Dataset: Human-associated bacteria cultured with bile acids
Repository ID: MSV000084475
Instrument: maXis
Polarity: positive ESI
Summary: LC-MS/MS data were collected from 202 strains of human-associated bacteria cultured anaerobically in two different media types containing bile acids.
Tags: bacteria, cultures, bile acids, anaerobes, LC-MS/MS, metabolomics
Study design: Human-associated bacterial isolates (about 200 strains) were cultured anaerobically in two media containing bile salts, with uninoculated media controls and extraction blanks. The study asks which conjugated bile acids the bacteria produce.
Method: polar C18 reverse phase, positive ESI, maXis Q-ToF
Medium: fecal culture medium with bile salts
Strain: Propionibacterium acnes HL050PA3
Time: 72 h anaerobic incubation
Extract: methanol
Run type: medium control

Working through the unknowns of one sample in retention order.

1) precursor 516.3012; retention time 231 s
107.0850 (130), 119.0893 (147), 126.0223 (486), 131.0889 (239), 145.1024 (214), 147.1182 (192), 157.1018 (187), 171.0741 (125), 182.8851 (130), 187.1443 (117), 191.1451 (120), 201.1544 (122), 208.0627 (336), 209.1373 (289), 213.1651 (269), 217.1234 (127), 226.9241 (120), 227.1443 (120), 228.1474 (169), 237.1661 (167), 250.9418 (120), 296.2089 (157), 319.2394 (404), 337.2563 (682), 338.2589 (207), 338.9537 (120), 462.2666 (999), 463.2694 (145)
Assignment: Fragment formulas: 462.2666 C26H40NO4S+, 337.2563 C21H37OS+, 209.1373 C9H21O5+, 208.0627 C7H14NO4S+, 131.0889 C7H15S+, 126.0223 C2H8NO3S+. Likely Taurocholic acid, CC(CCC(=O)NCCS(=O)(=O)O)C1CCC2C3C(O)CC4CC(O)CCC4(C)C3CC(O)C12C or a close isomer (C26H45NO7S, [M+H]+).

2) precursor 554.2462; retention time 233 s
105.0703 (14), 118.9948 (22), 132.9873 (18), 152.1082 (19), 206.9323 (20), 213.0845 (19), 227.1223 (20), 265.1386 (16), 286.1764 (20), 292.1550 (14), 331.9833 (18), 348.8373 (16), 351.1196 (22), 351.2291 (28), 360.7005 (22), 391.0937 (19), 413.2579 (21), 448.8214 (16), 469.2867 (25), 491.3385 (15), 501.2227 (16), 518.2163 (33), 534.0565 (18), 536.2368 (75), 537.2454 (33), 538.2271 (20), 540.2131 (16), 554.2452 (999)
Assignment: Mass differences fit H2O to 536.2368. Low-mass fragments fit 105.0703 C8H9+.

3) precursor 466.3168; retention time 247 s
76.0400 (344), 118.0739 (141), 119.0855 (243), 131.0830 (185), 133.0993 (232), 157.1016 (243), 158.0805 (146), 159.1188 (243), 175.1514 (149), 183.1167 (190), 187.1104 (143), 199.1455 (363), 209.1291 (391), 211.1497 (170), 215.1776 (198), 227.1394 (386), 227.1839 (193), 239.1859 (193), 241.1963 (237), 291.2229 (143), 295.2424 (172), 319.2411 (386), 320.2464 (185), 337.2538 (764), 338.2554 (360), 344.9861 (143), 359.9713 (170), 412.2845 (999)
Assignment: Mass differences fit 3 H2O to 412.2845. Main product ions: 412.2845 C26H38NO3+, 337.2538 C24H33O+. The ion is C26H44NO6+.
